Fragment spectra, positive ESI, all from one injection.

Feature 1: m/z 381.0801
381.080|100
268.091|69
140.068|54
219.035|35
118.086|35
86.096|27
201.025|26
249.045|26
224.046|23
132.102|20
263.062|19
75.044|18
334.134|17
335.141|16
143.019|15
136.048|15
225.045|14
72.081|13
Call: Low-mass fragments fit 132.102 C6H14NO2+, 118.086 C5H12NO2+, 86.096 C5H12N+, 75.044 C3H7O2+, 72.081 C4H10N+. No confident formula. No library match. It comes off at 0.3 min.

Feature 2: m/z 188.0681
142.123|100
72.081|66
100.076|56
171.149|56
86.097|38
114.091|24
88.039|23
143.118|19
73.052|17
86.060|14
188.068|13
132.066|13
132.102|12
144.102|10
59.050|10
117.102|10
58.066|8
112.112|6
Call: Ion formula probably C9H11NNaO2+. Possibly formed in the source. It comes off at 0.5 min.

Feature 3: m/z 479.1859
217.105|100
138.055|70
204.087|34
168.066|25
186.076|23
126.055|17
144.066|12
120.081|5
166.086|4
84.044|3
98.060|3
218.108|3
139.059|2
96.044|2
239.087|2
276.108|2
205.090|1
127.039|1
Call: Ion formula C19H31N2O12+; adduct and structure open. It comes off at 0.5 min.
Peaks: 204.087 C8H14NO5+ | 186.076 C8H12NO4+ | 168.066 C8H10NO3+ | 166.086 C9H12NO2+ | 144.066 C6H10NO3+ | 138.055 C7H8NO2+ | 126.055 C6H8NO2+ | 120.081 C8H10N+

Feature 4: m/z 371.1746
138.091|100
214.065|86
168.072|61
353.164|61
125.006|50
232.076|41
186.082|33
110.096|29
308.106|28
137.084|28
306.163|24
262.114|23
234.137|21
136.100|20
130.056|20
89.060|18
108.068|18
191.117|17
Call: C16H27N4O4S+; most likely C16H26N4O4S as [M+H]+. No structure assigned. This scan alone may not settle the call. It comes off at 0.7 min.
Peaks: 353.164 C16H25N4O3S+ (H2O lost) | 308.106 C14H18N3O3S+ (C2H9NO lost) | 262.114 C14H18N2OS+• | 234.137 C13H18N2O2+• | 232.076 C8H14N3O3S+ | 214.065 C8H12N3O2S+ | 191.117 C11H15N2O+ | 168.072 C8H12N2S+• | 138.091 C8H12NO+ | 137.084 C8H11NO+• | 136.100 C8H12N2+• | 125.006 C6H5OS+ | 110.096 C7H12N+ | 108.068 C6H8N2+•

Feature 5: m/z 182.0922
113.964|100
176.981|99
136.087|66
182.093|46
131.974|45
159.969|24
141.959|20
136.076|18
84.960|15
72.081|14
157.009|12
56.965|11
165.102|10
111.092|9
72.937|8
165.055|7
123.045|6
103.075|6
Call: Ion formula probably C8H12N3O2+. Much of the strong signal is not assigned to this ion. It comes off at 0.7 min.

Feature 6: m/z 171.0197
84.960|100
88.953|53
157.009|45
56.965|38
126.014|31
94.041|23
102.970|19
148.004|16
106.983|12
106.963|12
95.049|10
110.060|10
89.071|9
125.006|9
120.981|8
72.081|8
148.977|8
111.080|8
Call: Low-mass fragments fit 95.049 C6H7O+. No confident formula. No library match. It comes off at 0.7 min.

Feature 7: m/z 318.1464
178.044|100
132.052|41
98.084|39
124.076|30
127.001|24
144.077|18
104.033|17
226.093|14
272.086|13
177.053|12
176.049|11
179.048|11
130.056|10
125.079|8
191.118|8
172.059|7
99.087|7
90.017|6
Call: Low-mass fragments fit 144.077 C5H10N3O2+, 124.076 C7H10NO+. No confident formula. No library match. It comes off at 1.0 min.

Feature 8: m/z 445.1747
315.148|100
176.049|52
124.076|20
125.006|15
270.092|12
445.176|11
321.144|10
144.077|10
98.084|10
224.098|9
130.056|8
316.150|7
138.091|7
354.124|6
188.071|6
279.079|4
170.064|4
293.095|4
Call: Low-mass fragments fit 144.077 C5H10N3O2+, 138.091 C8H12NO+, 124.076 C7H10NO+. Candidate ion formulas, none certain: C18H29N4O7S+ (score 0.10, explains 100%). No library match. It comes off at 1.0 min.

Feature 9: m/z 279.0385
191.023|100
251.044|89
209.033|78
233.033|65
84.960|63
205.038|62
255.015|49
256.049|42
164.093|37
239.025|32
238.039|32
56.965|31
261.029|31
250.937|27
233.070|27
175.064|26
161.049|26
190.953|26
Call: Losses from the precursor: H2O to 261.029, CO to 251.044, CH2O2 to 233.033, C2H2O3 to 205.038. No confident formula. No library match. It comes off at 1.1 min.

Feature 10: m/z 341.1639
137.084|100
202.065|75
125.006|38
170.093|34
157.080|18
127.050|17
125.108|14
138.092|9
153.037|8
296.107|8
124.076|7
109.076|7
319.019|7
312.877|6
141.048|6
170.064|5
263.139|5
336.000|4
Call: [M+H]+ of C15H24N4O3S; a weak lead is C=CCNC(=C[N+](=O)[O-])NCCSCc1ccc(CN(C)C)o1 or something close to it. It comes off at 1.1 min.
Peaks: 296.107 C13H18N3O3S+ (C2H7N lost) | 263.139 C14H19N2O3+ (CH6N2S lost) | 202.065 C7H12N3O2S+ | 170.093 C7H12N3O2+ | 170.064 C8H12NOS+ | 157.080 C7H13N2S+ | 153.037 C8H9OS+ | 141.048 C6H9N2S+ | 138.092 C8H12NO+ | 137.084 C8H11NO+• | 127.050 C5H7N2O2+ | 125.108 C7H13N2+ | 125.006 C6H5OS+ | 124.076 C7H10NO+ | 109.076 C6H9N2+

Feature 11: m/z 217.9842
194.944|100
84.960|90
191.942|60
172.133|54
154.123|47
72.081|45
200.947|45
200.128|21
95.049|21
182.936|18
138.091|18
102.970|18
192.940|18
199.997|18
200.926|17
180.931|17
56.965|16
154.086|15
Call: No confident formula. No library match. It comes off at 1.1 min.

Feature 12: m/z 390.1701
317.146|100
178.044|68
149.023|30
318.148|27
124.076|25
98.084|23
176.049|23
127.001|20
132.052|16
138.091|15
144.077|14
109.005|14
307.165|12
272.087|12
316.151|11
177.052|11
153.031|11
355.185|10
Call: Low-mass fragments fit 144.077 C5H10N3O2+, 138.091 C8H12NO+, 124.076 C7H10NO+. No confident formula. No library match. It comes off at 1.2 min.

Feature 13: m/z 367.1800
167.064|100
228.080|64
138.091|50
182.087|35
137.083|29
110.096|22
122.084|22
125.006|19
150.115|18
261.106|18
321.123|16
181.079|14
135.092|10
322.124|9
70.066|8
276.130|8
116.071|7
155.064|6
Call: Low-mass fragments fit 138.091 C8H12NO+, 135.092 C8H11N2+, 116.071 C5H10NO2+, 110.096 C7H12N+, 70.066 C4H8N+. Candidate ion formulas, none certain: C17H27N4O3S+ (score 0.12, explains 89%). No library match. It comes off at 1.2 min.

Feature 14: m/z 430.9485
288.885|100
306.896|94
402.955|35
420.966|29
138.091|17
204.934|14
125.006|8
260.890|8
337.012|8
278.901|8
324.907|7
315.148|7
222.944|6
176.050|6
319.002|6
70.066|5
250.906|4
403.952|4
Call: Likely inorganic or metal-containing ion. It comes off at 1.8 min.

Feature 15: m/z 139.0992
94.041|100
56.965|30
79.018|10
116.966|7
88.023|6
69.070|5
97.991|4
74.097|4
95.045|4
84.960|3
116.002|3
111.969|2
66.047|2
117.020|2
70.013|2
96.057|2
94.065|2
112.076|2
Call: Losses from the precursor: C2H7N to 94.041. No confident formula. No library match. It comes off at 1.8 min.

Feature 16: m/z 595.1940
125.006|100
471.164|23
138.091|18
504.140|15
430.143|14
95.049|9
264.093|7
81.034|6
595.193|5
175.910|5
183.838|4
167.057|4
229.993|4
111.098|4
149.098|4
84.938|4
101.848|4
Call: Low-mass fragments fit 95.049 C6H7O+, 81.034 C5H5O+. No confident formula. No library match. It comes off at 2.1 min.

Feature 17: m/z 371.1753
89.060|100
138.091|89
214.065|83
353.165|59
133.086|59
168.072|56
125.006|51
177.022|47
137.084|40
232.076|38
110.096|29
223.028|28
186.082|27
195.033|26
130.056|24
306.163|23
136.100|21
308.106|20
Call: Losses from the precursor: H2O to 353.165. Low-mass fragments fit 138.091 C8H12NO+, 110.096 C7H12N+, 89.060 C4H9O2+. No confident formula. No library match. It comes off at 2.3 min.

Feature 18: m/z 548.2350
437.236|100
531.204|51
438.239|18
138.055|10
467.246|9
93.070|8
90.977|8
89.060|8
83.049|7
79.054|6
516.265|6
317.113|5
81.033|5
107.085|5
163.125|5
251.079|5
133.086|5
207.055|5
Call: Low-mass fragments fit 138.055 C7H8NO2+, 107.085 C8H11+, 93.070 C7H9+, 89.060 C4H9O2+, 83.049 C5H7O+, 79.054 C6H7+. No confident formula. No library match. It comes off at 2.4 min.

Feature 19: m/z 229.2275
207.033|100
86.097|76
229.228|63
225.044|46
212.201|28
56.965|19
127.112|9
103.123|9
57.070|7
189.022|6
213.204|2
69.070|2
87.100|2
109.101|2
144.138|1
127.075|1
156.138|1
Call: C13H29N2O+; most likely C13H28N2O as [M+H]+. No structure assigned. It comes off at 3.6 min.

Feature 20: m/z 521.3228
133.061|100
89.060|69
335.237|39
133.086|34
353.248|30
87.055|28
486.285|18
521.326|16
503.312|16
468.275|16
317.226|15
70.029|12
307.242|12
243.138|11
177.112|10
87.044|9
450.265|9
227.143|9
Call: C28H45N2O7+; most likely C28H44N2O7 as [M+H]+. No structure assigned. Likely class: Steroids and steroid derivatives. It comes off at 4.0 min.
Peaks: 521.326 precursor | 503.312 C28H43N2O6+ (H2O lost) | 486.285 C28H40NO6+ (H2O + NH3 lost) | 468.275 C28H38NO5+ (2 H2O + NH3 lost) | 450.265 C28H36NO4+ (H9NO3 lost) | 353.248 C24H33O2+ | 307.242 C23H31+ | 243.138 C16H19O2+ | 227.143 C16H19O+ | 133.061 C4H9N2O3+ | 87.055 C3H7N2O+ | 87.044 C4H7O2+ | 70.029 C3H4NO+
Ranked candidates for C28H44N2O7 [M+H]+: 17% CC(CCC(=O)NC(CC(N)=O)C(=O)O)C1CCC2C3C(O)CC4CC(O)CCC4(C)C3CC(=O)C12C (in silico) | 83% something else

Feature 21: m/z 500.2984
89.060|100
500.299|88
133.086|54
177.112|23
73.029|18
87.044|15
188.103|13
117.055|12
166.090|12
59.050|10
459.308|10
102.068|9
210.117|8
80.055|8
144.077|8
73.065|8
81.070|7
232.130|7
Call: Low-mass fragments fit 117.055 C5H9O3+, 89.060 C4H9O2+, 87.044 C4H7O2+, 81.070 C6H9+, 73.065 C4H9O+, 73.029 C3H5O2+, 59.050 C3H7O+. No confident formula. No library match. It comes off at 4.3 min.

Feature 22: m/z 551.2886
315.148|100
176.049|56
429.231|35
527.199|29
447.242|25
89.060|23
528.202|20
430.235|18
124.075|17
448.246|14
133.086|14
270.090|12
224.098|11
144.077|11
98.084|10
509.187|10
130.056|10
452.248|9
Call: Ion formula probably C30H44KN2O5+. Another ion of the same compound would help confirm this. It comes off at 4.6 min.
Peaks: 448.246 C23H39KNO5+ | 447.242 C26H36KN2O2+ | 430.235 C23H37KNO4+ | 429.231 C26H34KN2O+ | 315.148 C16H24KN2O2+ | 124.075 C7H10NO+

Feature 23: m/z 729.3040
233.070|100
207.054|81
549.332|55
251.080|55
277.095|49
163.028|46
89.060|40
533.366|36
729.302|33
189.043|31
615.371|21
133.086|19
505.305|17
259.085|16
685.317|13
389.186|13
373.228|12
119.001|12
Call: Losses from the precursor: CO2 to 685.317. Low-mass fragments fit 89.060 C4H9O2+. No confident formula. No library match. It comes off at 5.5 min.

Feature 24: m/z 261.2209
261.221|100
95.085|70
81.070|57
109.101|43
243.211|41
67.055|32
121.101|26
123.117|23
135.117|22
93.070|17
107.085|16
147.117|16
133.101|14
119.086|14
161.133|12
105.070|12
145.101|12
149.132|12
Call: A weak lead: FA 18:3, C18H30O2, [M+H-H2O]+. It comes off at 6.3 min.
Peaks: 261.221 precursor | 243.211 C18H27+ (H2O lost) | 161.133 C12H17+ | 149.132 C11H17+ | 147.117 C11H15+ | 145.101 C11H13+ | 135.117 C10H15+ | 123.117 C9H15+ | 119.086 C9H11+ | 109.101 C8H13+ | 107.085 C8H11+ | 105.070 C8H9+ | 95.085 C7H11+ | 93.070 C7H9+ | 81.070 C6H9+ | 67.055 C5H7+

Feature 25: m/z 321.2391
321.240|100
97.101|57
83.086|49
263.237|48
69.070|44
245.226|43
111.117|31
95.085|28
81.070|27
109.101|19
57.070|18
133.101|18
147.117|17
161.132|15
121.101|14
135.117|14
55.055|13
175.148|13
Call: C18H34NaO3+; most likely C18H34O3 as [M+Na]+. No structure assigned. Another ion of the same compound would help confirm this. It comes off at 6.5 min.
Peaks: 321.240 precursor | 263.237 C18H31O+ (H3NaO2 lost) | 245.226 C18H29+ (H5NaO3 lost) | 175.148 C13H19+ | 161.132 C12H17+ | 147.117 C11H15+ | 135.117 C10H15+ | 111.117 C8H15+ | 109.101 C8H13+ | 97.101 C7H13+ | 95.085 C7H11+ | 83.086 C6H11+ | 81.070 C6H9+ | 69.070 C5H9+ | 57.070 C4H9+ | 55.055 C4H7+

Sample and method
Sample origin: Homo sapiens
Instrument: Q Exactive
Study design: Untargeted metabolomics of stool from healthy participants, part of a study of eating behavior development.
Run details: material: stool; method: C18 RP-UHPLC, Q Exactive, positive mode; clinical group: healthy; extract: ethanol-water (9:1)
Study: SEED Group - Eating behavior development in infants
Keywords: Metabolomics
